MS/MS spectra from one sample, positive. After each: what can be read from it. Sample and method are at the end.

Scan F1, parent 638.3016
weak: [131.0881 / 156.0721 / 177.1111 [C8H17O4+] / 191.0884 / 211.1013 / 228.1380 [C15H18NO+] / 277.1252 / 363.1619 [C16H27O9+]]
strong: [155.0702 [C8H11O3+] / 173.0816 / 229.1531 / 241.1061 [C12H17O5+] / 259.1160 [C12H19O6+] / 345.1494]
Annotation?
[M+NH4]+ of C28H44O15, probably CC(O)CC(=O)OC(C)CC(=O)OC(C)CC(=O)OC(C)CC(=O)OC(C)CC(=O)OC(C)CC(=O)OC(C)CC(=O)O. This ion alone may not settle the call. Estimated probability 0.75. It comes off at 7.0 min.

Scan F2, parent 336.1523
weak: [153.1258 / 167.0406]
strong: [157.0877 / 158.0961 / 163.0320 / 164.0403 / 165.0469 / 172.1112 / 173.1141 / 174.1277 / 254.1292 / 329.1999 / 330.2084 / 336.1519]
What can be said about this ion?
Small ions: 172.1112 C12H14N+, 158.0961 C11H12N+. It comes off at 7.0 min.

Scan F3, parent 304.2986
weak: [116.0793 / 165.1265 / 223.1491 / 256.2746 / 257.0951 / 257.2760 / 284.2867 / 287.1930 / 290.1303]
strong: [136.0736 / 212.2365 [C14H30N+] / 213.2382 / 302.3018 / 304.2972 [C21H38N+ (precursor)]]
Annotation?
Best ion formula, uncertain: C21H38N+. Class: Benzene and substituted derivatives. Estimated probability 0.87. It comes off at 7.1 min.

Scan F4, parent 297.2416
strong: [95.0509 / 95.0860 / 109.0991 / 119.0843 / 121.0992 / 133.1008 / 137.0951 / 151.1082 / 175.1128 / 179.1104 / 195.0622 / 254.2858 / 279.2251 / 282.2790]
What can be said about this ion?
Best ion formula, uncertain: C18H33O3+. Much of the strong signal is not assigned to this ion. It comes off at 7.2 min.

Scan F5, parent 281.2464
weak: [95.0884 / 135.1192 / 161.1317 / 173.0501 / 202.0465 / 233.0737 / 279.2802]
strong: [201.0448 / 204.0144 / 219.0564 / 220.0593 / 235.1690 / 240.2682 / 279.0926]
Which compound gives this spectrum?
Best ion formula, uncertain: C18H33O2+. Much of the strong signal is not assigned to this ion. It comes off at 7.2 min.

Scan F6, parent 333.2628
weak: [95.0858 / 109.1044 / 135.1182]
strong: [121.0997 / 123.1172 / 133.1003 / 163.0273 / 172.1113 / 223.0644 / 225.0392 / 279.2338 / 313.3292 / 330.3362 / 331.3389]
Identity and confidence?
Small ions: 172.1113 C12H14N+, 133.1003 C10H13+, 123.1172 C9H15+, 95.0858 C7H11+. It comes off at 7.2 min.

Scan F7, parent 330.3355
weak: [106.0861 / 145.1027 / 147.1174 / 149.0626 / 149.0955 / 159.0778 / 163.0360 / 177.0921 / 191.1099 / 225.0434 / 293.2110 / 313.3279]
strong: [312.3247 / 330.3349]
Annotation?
Ion formula C20H44NO2+; adduct and structure open. It comes off at 7.3 min.

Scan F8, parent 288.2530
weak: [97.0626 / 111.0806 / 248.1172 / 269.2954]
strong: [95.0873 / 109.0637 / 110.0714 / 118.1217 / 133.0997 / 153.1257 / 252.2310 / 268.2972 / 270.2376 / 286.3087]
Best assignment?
Best ion formula, uncertain: C16H34NO3+. Much of the strong signal is not assigned to this ion. It comes off at 7.3 min.

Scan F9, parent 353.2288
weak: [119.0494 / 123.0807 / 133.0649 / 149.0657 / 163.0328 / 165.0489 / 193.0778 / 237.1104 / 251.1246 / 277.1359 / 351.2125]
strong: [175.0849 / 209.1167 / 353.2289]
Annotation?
Small ions: 123.0807 C8H11O+. It comes off at 7.3 min.

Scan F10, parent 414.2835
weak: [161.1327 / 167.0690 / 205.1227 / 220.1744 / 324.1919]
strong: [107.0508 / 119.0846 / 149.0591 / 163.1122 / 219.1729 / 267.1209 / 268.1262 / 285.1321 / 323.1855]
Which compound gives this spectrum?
Ion formula C22H40NO6+; adduct and structure open. Much of the strong signal is not assigned to this ion. It comes off at 7.4 min.

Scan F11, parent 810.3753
weak: [156.0720 / 191.0907 [C8H15O5+] / 242.1109 / 260.1210 / 277.1310 / 327.1432 [C16H23O7+] / 367.1396 / 431.1907 [C20H31O10+] / 453.1751 [C22H29O10+]]
strong: [155.0697 [C8H11O3+] / 173.0801 [C8H13O4+] / 241.1067 [C12H17O5+] / 259.1177 [C12H19O6+] / 345.1542 [C16H25O8+]]
Annotation?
[M+NH4]+ of C36H56O19, probably CC(O)CC(=O)OC(C)CC(=O)OC(C)CC(=O)OC(C)CC(=O)OC(C)CC(=O)OC(C)CC(=O)OC(C)CC(=O)OC(C)CC(=O)OC(C)CC(=O)O. Class: Carboxylic acids and derivatives. Estimated probability 0.73. It comes off at 7.4 min.
Chance of each structure for C36H56O19 [M+NH4]+: CC(O)CC(=O)OC(C)CC(=O)OC(C)CC(=O)OC(C)CC(=O)OC(C)CC(=O)OC(C)CC(=O)OC(C)CC(=O)OC(C)CC(=O)OC(C)CC(=O)O 0.73 | none of these 0.27

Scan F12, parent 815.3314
weak: [155.0708 / 299.1096 / 643.2557 / 711.2828 / 729.2950]
strong: [281.0994 / 367.1362 / 385.1459 / 453.1709 [C20H30NaO10+] / 471.1826 / 539.2094 / 557.2217 / 625.2443 / 815.3312 [C36H56NaO19+ (precursor)]]
Annotation?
[M+Na]+ of C36H56O19, probably CC(O)CC(=O)OC(C)CC(=O)OC(C)CC(=O)OC(C)CC(=O)OC(C)CC(=O)OC(C)CC(=O)OC(C)CC(=O)OC(C)CC(=O)OC(C)CC(=O)O. Class: Carboxylic acids and derivatives. Estimated probability 0.76. It comes off at 7.4 min.
Chance of each structure for C36H56O19 [M+Na]+: CC(O)CC(=O)OC(C)CC(=O)OC(C)CC(=O)OC(C)CC(=O)OC(C)CC(=O)OC(C)CC(=O)OC(C)CC(=O)OC(C)CC(=O)OC(C)CC(=O)O 0.76 | none of these 0.24

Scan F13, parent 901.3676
weak: [342.1862 / 453.1708]
strong: [155.0712 / 156.0695 / 189.0862 / 229.1492 / 367.1328 / 437.1984 / 489.2773 / 539.2018 / 557.2253 [C19H41O18+] / 625.2659 / 815.3260 / 901.3704 [C40H62NaO21+ (precursor)]]
What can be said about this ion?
[M+Na]+ of C40H62O21, probably CC(O)CC(=O)OC(C)CC(=O)OC(C)CC(=O)OC(C)CC(=O)OC(C)CC(=O)OC(C)CC(=O)OC(C)CC(=O)OC(C)CC(=O)OC(C)CC(=O)OC(C)CC(=O)O. Class: Carboxylic acids and derivatives. A better scan would help confirm this. Estimated probability 0.71. It comes off at 7.6 min.
Chance of each structure for C40H62O21 [M+Na]+: CC(O)CC(=O)OC(C)CC(=O)OC(C)CC(=O)OC(C)CC(=O)OC(C)CC(=O)OC(C)CC(=O)OC(C)CC(=O)OC(C)CC(=O)OC(C)CC(=O)OC(C)CC(=O)O 0.71 | none of these 0.29

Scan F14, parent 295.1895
strong: [109.0648 [C7H9O+] / 119.0833 / 133.1008 [C10H13+] / 137.0586 [C8H9O2+] / 139.1131 / 147.1166 [C11H15+] / 160.0892 / 165.0546 [C9H9O3+] / 175.1124 / 179.1057 [C11H15O2+] / 193.1218 [C12H17O2+] / 203.1078 / 221.1168 [C13H17O3+] / 222.1219]
Best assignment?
Likely formula C17H26O4 ([M+H]+, ion C17H27O4+). Estimated probability 0.87. It comes off at 7.6 min.

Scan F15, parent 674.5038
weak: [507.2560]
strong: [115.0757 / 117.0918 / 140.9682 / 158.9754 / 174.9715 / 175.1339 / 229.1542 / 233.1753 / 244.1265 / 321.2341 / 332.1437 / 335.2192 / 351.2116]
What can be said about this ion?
Best ion formula, uncertain: C33H72NO12+. This spectrum alone may not be enough to confirm it. It comes off at 7.6 min.

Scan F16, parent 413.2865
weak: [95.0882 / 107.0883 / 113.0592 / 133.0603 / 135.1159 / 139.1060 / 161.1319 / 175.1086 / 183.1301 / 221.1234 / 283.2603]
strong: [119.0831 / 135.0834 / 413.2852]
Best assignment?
Small ions: 161.1319 C12H17+, 135.1159 C10H15+. It comes off at 7.7 min.

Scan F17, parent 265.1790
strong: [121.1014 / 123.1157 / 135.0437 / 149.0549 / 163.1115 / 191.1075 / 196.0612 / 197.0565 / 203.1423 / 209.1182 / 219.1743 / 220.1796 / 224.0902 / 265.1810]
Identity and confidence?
Likely formula C16H24O3 ([M+H]+, ion C16H25O3+). It comes off at 7.8 min.

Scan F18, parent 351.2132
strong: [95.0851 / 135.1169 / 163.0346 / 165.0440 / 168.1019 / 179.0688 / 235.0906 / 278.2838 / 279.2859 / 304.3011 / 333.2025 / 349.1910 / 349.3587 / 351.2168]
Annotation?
Neutral losses: H2O to 333.2025. Small ions: 135.1169 C10H15+, 95.0851 C7H11+. It comes off at 7.8 min.

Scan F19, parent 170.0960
weak: [96.0530 / 105.0716 / 121.0307 / 128.0611 [C10H8+•] / 141.0579 / 142.0746 / 143.0874 / 153.0254 / 154.0693 / 156.0795 [C11H10N+] / 168.0826]
strong: [152.0611 [C12H8+•] / 153.0689 [C12H9+] / 170.0968 [C12H12N+ (precursor)]]
Annotation?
Ion formula C12H12N+; adduct and structure open. A better scan would help confirm this. Estimated probability 0.98. It comes off at 7.9 min.

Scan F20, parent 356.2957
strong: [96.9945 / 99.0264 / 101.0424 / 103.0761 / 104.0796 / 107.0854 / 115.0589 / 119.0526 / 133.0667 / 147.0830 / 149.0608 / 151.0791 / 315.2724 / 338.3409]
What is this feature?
Small ions: 107.0854 C8H11+. It comes off at 7.9 min.

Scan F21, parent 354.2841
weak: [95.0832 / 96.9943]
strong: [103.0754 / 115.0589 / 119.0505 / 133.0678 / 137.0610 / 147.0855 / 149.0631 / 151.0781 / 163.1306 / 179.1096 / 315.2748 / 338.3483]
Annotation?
Best ion formula, uncertain: C17H40NO6+. This spectrum alone may not be enough to confirm it. It comes off at 7.9 min.

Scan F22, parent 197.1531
weak: [127.0771 / 142.0963 / 151.1422 / 195.1077]
strong: [95.0489 [C6H7O+] / 95.0851 [C7H11+] / 109.1006 [C8H13+] / 121.0293 / 122.0337 / 139.0354 / 141.0907 [C8H13O2+] / 149.0605 / 167.0690 / 197.1533 [C12H21O2+ (precursor)]]
Which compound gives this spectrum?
Best ion formula, uncertain: C12H21O2+. This spectrum alone may not be enough to confirm it. Estimated probability 0.74. It comes off at 8.0 min.

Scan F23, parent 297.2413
weak: [121.0645 [C8H9O+] / 221.1125]
strong: [95.0471 / 95.0869 / 107.0490 [C7H7O+] / 107.0864 / 109.1023 / 121.1003 [C9H13+] / 133.0996 / 137.0597 [C8H9O2+] / 149.0599 / 221.1894 [C15H25O+] / 279.2293 [C18H31O2+] / 283.0305]
Which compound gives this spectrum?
Best ion formula, uncertain: C18H33O3+. This ion alone may not settle the call. Estimated probability 0.81. It comes off at 8.0 min.

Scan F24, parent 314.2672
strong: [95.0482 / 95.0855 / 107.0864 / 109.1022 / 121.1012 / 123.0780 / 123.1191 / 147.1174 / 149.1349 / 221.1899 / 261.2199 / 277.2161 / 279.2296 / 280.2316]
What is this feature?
Best ion formula, uncertain: C18H36NO3+. It comes off at 8.0 min.

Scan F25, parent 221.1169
weak: [107.0509 / 108.0893 / 109.0677 / 117.0570 / 125.0581 / 135.0425 / 159.1107 / 163.0716 / 165.0524 / 203.1026]
strong: [119.0482 [C8H7O+] / 147.0430 [C9H7O2+] / 148.0468 / 193.1244]
What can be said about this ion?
Likely formula C13H16O3 ([M+H]+, ion C13H17O3+). Estimated probability 0.84. It comes off at 8.1 min.

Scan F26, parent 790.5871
strong: [99.0819 / 115.0754 [C6H11O2+] / 117.0913 [C6H13O2+] / 155.0724 [C11H9N+•] / 157.1235 / 175.1324 [C9H19O3+] / 176.1370 / 217.1203 [C14H17O2+] / 233.1729 [C12H25O4+] / 251.1806 / 291.2215 / 408.3051 / 457.2585 / 790.5912 [C39H84NO14+ (precursor)]]
Identity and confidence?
Best ion formula, uncertain: C39H84NO14+. This spectrum alone may not be enough to confirm it. Estimated probability 0.61. It comes off at 8.2 min.
Chance of each structure for C39H80O14 [M+NH4]+: CC(O)COC(C)COC(C)COC(C)COC(C)COC(C)COC(C)COC(C)COC(C)COC(C)COC(C)COC(C)COC(C)CO 0.39 | none of these 0.61

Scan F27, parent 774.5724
weak: [100.1127 [C6H14N+] / 228.1626 / 252.2308 [C16H30NO+] / 630.5201 / 720.5508 / 756.5574 [C42H78NO10+]]
strong: [153.1272 [C10H17O+] / 171.1400 / 253.2118 / 270.2431 [C16H32NO2+] / 440.3727 [C26H50NO4+] / 628.5139 [C36H70NO7+] / 629.5184 / 774.5720 [C42H80NO11+ (precursor)]]
Annotation?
[M+H]+ of C42H79NO11; a weak lead is Rhizoleucinoside, CCCCCCCC(CC(=O)NC(CO)CC(C)C)OC(=O)CC(CCCCCCC)OC(=O)CC(CCCCCCC)OC1OC(C)C(O)C(O)C1O or something close to it. Class: Fatty Acyls. Estimated probability 0.57. It comes off at 8.2 min.
Chance of each structure for C42H79NO11 [M+H]+: Rhizoleucinoside, CCCCCCCC(CC(=O)NC(CO)CC(C)C)OC(=O)CC(CCCCCCC)OC(=O)CC(CCCCCCC)OC1OC(C)C(O)C(O)C1O 0.57 | none of these 0.43

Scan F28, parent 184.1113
weak: [108.0723 / 140.0669 / 152.0642 / 155.0798 / 156.0842 / 165.0690 / 166.0725 / 167.0680 / 170.0908]
strong: [106.0647 [C7H8N+] / 107.0726 [C7H9N+•] / 168.0809 [C12H10N+] / 169.0888 [C12H11N+•] / 184.1114 [C13H14N+ (precursor)]]
What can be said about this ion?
[M+H]+ of C13H13N; a weak lead is 4-methyl-N-phenylaniline, Cc1ccc(Nc2ccccc2)cc1 or something close to it. Class: Benzene and substituted derivatives. Estimated probability 0.52. It comes off at 8.2 min.

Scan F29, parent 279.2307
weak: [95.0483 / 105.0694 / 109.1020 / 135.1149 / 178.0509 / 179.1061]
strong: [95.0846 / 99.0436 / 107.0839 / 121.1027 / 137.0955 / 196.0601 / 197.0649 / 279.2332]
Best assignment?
Best ion formula, uncertain: C18H31O2+. Much of the strong signal is not assigned to this ion. It comes off at 8.2 min.

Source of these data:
Organism: Staphylococcus aureus
MS platform: maXis
Study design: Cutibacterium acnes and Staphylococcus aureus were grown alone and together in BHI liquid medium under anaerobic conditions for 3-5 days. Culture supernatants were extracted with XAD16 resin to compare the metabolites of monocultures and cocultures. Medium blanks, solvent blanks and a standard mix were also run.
Run details: strain: JE2; treatment: monoculture; medium: BHI liquid medium; method: C18 reversed phase, ESI positive, maXis Q-TOF; setting: anaerobic culture; material: culture supernatant XAD16 extract
Study: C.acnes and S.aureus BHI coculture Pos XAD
